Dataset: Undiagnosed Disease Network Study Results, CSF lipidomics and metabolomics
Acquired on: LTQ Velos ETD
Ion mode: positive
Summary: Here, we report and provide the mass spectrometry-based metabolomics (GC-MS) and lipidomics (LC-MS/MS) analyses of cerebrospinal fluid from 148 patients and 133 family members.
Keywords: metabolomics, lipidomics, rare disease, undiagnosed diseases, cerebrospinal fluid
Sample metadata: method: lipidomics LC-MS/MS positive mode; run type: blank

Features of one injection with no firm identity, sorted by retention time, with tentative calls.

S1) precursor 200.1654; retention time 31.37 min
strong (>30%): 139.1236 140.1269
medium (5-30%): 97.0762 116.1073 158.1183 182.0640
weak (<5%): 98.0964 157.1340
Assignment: Tentative composition C11H22NO2+. This spectrum alone may not be enough to confirm it.

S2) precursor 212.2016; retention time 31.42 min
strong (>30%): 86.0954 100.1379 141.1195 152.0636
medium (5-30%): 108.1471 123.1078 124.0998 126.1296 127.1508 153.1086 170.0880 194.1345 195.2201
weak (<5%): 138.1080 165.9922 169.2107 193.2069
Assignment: Tentative composition C13H26NO+. A better scan would help confirm this.

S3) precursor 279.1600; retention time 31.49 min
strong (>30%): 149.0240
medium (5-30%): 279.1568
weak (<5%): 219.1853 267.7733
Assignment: C16H23O4+; most likely C16H22O4 as [M+H]+. No structure assigned. Estimated probability 0.73.
Structure candidates for C16H22O4 [M+H]+, most likely first: Dibutyl phthalate, CCCCOC(=O)c1ccccc1C(=O)OCCCC 0.26; Diisobutyl phthalate, CC(C)COC(=O)c1ccccc1C(=O)OCC(C)C 0.05; Octyl hydrogen phthalate, CCCCCCCCOC(=O)c1ccccc1C(=O)O 0.04; something else 0.65
Peaks: m/z 279.1568 C16H23O4+ (precursor); m/z 149.0240 C8H5O3+ (loss of C8H18O)

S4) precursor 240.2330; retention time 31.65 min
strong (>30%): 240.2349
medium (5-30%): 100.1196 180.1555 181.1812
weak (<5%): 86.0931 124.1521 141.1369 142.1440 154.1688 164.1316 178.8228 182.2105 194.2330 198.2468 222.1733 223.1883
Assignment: Tentative composition C15H30NO+. A better scan would help confirm this.

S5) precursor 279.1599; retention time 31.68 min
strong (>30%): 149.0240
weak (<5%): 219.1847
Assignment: C16H23O4+; most likely C16H22O4 as [M+H]+. No structure assigned. Likely class: Benzene and substituted derivatives. Estimated probability 0.84.
Structure candidates for C16H22O4 [M+H]+, most likely first: Diisobutyl phthalate, CC(C)COC(=O)c1ccccc1C(=O)OCC(C)C 0.15; Octyl hydrogen phthalate, CCCCCCCCOC(=O)c1ccccc1C(=O)O 0.06; Dibutyl phthalate, CCCCOC(=O)c1ccccc1C(=O)OCCCC 0.06; something else 0.73
Peaks: m/z 149.0240 C8H5O3+ (loss of C8H18O)

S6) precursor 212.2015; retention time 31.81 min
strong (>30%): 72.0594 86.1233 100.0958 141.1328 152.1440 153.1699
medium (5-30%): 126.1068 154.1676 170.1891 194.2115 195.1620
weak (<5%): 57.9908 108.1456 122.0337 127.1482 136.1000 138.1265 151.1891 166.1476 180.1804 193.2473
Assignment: Tentative composition C13H26NO+. A better scan would help confirm this.

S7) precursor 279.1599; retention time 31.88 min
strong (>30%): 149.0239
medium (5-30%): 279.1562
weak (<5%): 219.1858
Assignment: C16H23O4+; most likely C16H22O4 as [M+H]+. No structure assigned. Estimated probability 0.75.
Structure candidates for C16H22O4 [M+H]+, most likely first: Diisobutyl phthalate, CC(C)COC(=O)c1ccccc1C(=O)OCC(C)C 0.26; Dibutyl phthalate, CCCCOC(=O)c1ccccc1C(=O)OCCCC 0.05; Octyl hydrogen phthalate, CCCCCCCCOC(=O)c1ccccc1C(=O)O 0.04; something else 0.65
Peaks: m/z 279.1562 C16H23O4+ (precursor); m/z 149.0239 C8H5O3+ (loss of C8H18O)

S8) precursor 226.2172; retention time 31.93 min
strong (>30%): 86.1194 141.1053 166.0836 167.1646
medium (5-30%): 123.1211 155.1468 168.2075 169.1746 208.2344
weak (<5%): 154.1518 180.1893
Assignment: Tentative composition C14H28NO+. A better scan would help confirm this.

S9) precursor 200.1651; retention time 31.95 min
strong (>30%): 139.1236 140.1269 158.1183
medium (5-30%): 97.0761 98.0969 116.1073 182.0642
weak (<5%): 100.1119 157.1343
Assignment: Tentative composition C11H22NO2+. This spectrum alone may not be enough to confirm it.

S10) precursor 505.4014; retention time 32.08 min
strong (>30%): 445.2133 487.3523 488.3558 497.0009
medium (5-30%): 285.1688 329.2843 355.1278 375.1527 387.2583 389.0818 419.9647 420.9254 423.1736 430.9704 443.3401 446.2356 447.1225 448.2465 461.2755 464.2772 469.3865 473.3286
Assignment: Tentative composition C30H53N2O4+. A better scan would help confirm this.

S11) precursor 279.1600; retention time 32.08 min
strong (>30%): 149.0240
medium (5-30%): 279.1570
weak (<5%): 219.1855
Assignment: C16H23O4+; most likely C16H22O4 as [M+H]+. No structure assigned. Estimated probability 0.82.
Structure candidates for C16H22O4 [M+H]+, most likely first: Diisobutyl phthalate, CC(C)COC(=O)c1ccccc1C(=O)OCC(C)C 0.18; Octyl hydrogen phthalate, CCCCCCCCOC(=O)c1ccccc1C(=O)O 0.05; Dibutyl phthalate, CCCCOC(=O)c1ccccc1C(=O)OCCCC 0.05; something else 0.72
Peaks: m/z 279.1570 C16H23O4+ (precursor); m/z 149.0240 C8H5O3+ (loss of C8H18O)

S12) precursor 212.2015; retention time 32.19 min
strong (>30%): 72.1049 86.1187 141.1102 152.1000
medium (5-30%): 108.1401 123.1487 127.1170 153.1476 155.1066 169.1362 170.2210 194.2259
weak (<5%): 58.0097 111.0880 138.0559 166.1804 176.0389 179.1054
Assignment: Tentative composition C13H26NO+. A better scan would help confirm this.

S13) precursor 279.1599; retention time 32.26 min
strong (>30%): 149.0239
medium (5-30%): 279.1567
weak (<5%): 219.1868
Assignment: C16H23O4+; most likely C16H22O4 as [M+H]+. No structure assigned. Likely class: Benzene and substituted derivatives. Estimated probability 0.76.
Structure candidates for C16H22O4 [M+H]+, most likely first: Octyl hydrogen phthalate, CCCCCCCCOC(=O)c1ccccc1C(=O)O 0.25; Diisobutyl phthalate, CC(C)COC(=O)c1ccccc1C(=O)OCC(C)C 0.05; Dibutyl phthalate, CCCCOC(=O)c1ccccc1C(=O)OCCCC 0.05; something else 0.65
Peaks: m/z 279.1567 C16H23O4+ (precursor); m/z 149.0239 C8H5O3+ (loss of C8H18O)

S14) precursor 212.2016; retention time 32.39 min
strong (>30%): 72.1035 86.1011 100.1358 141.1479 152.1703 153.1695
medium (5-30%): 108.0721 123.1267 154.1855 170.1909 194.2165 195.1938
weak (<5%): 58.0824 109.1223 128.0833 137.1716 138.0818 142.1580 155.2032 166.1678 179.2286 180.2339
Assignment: Losses from the precursor: C2H2O to 170.1909. Fragments with one fitting formula: 170.1909 C11H24N+. Formula: undetermined. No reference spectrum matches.

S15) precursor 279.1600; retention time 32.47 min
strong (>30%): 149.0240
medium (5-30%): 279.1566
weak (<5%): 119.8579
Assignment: C16H23O4+; most likely C16H22O4 as [M+H]+. No structure assigned. Estimated probability 0.78.
Structure candidates for C16H22O4 [M+H]+, most likely first: Diisobutyl phthalate, CC(C)COC(=O)c1ccccc1C(=O)OCC(C)C 0.26; Octyl hydrogen phthalate, CCCCCCCCOC(=O)c1ccccc1C(=O)O 0.05; Dibutyl phthalate, CCCCOC(=O)c1ccccc1C(=O)OCCCC 0.05; something else 0.64
Peaks: m/z 279.1566 C16H23O4+ (precursor); m/z 149.0240 C8H5O3+ (loss of C8H18O)
